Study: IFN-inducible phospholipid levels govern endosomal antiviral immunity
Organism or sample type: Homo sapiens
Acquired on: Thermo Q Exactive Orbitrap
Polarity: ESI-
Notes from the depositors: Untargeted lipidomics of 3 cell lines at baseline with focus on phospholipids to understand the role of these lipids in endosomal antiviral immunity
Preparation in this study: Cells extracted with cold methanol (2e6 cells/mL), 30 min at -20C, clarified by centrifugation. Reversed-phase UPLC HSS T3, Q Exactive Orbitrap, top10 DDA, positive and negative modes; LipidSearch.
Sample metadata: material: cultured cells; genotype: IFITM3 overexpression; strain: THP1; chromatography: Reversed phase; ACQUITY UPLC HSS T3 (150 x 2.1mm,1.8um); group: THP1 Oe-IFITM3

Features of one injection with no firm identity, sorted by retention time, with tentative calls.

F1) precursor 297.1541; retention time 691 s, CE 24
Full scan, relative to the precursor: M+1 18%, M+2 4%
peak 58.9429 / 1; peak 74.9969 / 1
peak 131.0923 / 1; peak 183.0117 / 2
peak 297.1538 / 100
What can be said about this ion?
The ion is C16H25O3S-. This scan alone may not settle the call.

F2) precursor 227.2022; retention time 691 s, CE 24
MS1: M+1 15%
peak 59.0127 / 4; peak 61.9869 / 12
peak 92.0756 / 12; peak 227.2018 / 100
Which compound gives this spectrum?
Tentative composition C14H27O2-. Possibly formed in the source.

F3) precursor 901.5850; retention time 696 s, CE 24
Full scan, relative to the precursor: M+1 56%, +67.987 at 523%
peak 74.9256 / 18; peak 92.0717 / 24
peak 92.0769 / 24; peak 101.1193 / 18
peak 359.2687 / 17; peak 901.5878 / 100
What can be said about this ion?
Tentative composition C48H86O13P-. This scan alone may not settle the call.

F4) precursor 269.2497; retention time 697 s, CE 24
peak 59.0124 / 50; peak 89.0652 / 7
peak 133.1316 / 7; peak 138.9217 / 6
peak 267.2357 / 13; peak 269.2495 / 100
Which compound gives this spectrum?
Tentative composition C17H33O2-. Possibly formed in the source. The spectrum may be mixed.

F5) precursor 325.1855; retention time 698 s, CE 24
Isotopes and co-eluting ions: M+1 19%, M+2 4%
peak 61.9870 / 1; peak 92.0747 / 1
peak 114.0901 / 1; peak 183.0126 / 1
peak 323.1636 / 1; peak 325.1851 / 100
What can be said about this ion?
The ion is C18H29O3S-. This scan alone may not settle the call.

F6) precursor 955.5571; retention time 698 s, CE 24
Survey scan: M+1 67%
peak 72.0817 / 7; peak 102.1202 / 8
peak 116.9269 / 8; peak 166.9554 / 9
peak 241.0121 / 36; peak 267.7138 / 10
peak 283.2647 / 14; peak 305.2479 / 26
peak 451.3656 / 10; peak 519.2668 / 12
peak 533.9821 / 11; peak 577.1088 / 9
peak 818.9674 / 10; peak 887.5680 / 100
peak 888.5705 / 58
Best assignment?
Likely the lipid PI 38:3 (C47H85O13P, [M-H+HCOONa]-). Another ion of the same compound would help confirm this.
Peaks:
  887.5680: C47H84O13P- (loss of CHNaO2)
  451.3656: C24H51O7-
  283.2647: C18H35O2-

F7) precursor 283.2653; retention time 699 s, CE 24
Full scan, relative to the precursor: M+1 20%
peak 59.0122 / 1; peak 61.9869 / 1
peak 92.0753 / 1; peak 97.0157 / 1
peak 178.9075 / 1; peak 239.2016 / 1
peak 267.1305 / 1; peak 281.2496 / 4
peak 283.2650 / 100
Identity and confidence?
The ion is C18H35O2-. Possibly formed in the source.

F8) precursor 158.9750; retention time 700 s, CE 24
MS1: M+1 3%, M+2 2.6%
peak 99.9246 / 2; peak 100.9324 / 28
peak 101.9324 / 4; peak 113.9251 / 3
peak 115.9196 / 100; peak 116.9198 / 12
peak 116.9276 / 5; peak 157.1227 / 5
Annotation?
Reads as inorganic or metal-containing ion.

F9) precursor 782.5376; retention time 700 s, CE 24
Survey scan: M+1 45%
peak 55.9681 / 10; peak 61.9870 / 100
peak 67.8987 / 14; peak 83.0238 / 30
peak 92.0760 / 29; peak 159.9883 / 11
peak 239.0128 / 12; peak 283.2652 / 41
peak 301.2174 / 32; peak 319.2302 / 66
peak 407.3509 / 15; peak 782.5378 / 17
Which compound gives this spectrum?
The ion is C43H77NO9P-.

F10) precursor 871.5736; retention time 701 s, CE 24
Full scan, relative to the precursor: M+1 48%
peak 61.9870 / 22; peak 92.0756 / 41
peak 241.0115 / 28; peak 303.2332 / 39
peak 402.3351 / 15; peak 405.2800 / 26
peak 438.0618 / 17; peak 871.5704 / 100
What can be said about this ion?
Tentative composition C47H84O12P-.
Peaks:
  871.5704: precursor
  405.2800: C28H37O2-
  303.2332: C20H31O2-
  241.0115: C6H10O8P-

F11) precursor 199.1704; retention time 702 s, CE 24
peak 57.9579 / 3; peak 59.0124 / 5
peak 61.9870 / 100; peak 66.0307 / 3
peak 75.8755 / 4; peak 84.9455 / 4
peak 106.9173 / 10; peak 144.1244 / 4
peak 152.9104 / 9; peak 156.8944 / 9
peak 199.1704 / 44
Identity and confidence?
Reads as inorganic or metal-containing ion. The spectrum may be mixed.

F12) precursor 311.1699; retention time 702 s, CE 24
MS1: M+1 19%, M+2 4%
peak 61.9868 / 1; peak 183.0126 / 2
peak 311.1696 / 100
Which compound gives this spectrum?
The ion is C17H27O3S-. This scan alone may not settle the call.
Peaks:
  311.1696: precursor
  183.0126: C8H7O3S- (loss of C9H20)

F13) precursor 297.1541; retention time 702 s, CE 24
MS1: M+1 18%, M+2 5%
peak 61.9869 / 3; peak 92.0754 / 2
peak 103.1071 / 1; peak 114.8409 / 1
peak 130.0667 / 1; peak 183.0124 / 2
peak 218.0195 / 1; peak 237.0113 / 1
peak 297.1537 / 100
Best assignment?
The ion is C16H25O3S-. This scan alone may not settle the call.

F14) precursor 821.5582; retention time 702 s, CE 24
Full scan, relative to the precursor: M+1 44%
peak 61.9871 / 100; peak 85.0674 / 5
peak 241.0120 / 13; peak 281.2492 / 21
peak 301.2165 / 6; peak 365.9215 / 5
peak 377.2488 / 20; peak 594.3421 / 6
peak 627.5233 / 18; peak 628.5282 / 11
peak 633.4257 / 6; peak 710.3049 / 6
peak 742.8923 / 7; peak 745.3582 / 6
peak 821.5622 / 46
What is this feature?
Tentative composition C43H82O12P-.

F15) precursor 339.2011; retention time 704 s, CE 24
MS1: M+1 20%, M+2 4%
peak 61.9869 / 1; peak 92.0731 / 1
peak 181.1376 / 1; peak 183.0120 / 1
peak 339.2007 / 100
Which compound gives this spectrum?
Tentative composition C19H31O3S-. This scan alone may not settle the call.

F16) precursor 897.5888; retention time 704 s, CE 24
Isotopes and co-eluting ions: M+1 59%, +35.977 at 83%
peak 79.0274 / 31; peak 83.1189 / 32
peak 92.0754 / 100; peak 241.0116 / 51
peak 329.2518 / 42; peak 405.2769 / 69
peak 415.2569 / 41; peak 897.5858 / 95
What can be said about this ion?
A weak lead: PI O-40:5, C49H87O12P, [M-H]-. This scan alone may not settle the call.
Peaks:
  897.5858: precursor
  241.0116: C6H10O8P-

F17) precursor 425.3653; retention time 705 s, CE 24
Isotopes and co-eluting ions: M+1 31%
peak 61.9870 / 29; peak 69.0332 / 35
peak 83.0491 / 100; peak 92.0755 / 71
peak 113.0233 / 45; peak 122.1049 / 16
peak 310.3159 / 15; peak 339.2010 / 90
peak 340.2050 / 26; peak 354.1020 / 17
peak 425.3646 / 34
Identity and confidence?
Tentative composition C26H49O4-. This scan alone may not settle the call. Some main peaks are unassigned, so the spectrum may be mixed.

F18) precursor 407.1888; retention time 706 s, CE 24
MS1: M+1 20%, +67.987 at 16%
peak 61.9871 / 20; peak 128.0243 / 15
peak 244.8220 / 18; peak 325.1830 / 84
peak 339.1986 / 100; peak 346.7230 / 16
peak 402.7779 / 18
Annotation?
Tentative composition C20H32NaO5S-. Another ion of the same compound would help confirm this.
Peaks:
  325.1830: C16H30NaO3S- (loss of C4H2O2)
  128.0243: C7H5NaO-•

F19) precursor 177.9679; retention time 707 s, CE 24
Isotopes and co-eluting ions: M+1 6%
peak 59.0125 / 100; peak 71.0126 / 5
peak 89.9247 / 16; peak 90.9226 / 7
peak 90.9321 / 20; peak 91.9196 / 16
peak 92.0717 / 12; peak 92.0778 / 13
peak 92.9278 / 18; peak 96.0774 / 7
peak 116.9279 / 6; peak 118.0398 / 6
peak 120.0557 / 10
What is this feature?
Reads as inorganic or metal-containing ion.

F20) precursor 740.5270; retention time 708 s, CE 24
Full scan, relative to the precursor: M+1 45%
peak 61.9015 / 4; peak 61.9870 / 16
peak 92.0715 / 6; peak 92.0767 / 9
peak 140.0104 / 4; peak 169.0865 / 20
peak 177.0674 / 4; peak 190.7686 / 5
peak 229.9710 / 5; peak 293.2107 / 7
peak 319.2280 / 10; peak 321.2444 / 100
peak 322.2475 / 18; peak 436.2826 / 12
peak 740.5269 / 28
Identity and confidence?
Tentative composition C41H75NO8P-.
Peaks:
  740.5269: precursor
  321.2444: C20H33O3-
  319.2280: C20H31O3-
  169.0865: C9H13O3-
  92.0715: C3H10NO2-

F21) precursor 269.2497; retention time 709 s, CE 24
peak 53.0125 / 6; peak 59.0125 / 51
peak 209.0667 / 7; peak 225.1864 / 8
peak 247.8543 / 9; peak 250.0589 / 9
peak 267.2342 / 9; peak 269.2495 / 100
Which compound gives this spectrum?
C17H33O2-; most likely C17H34O2 as [M-H]-. No structure assigned. The spectrum may be mixed.

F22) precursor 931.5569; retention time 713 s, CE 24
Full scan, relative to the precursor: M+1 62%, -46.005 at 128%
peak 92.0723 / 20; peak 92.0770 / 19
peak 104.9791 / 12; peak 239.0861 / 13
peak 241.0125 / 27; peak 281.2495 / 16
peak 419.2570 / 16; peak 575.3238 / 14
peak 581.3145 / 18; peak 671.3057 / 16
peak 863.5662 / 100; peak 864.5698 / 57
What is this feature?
Tentative composition C46H85NaO15P-. Class: Glycerophospholipids. Another ion of the same compound would help confirm this.
Peaks:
  281.2495: C18H33O2-
  239.0861: C19H11-

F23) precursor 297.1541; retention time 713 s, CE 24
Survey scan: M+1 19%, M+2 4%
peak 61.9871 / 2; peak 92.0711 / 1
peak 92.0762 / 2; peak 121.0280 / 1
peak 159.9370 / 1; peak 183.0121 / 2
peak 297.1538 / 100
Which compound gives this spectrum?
The ion is C16H25O3S-.

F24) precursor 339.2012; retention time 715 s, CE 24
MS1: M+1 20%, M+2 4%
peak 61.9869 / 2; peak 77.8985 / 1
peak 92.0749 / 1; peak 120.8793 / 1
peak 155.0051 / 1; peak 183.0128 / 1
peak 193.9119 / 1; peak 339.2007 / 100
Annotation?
Tentative composition C19H31O3S-. This scan alone may not settle the call.

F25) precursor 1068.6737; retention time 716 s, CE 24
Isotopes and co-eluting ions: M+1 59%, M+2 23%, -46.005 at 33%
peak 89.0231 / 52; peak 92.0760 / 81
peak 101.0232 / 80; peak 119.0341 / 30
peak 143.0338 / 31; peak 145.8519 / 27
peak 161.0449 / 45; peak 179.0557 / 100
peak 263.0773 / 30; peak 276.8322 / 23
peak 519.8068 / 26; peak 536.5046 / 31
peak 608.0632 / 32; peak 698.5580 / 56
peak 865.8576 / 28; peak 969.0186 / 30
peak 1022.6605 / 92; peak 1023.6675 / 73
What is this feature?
Tentative composition C53H98NO20-.
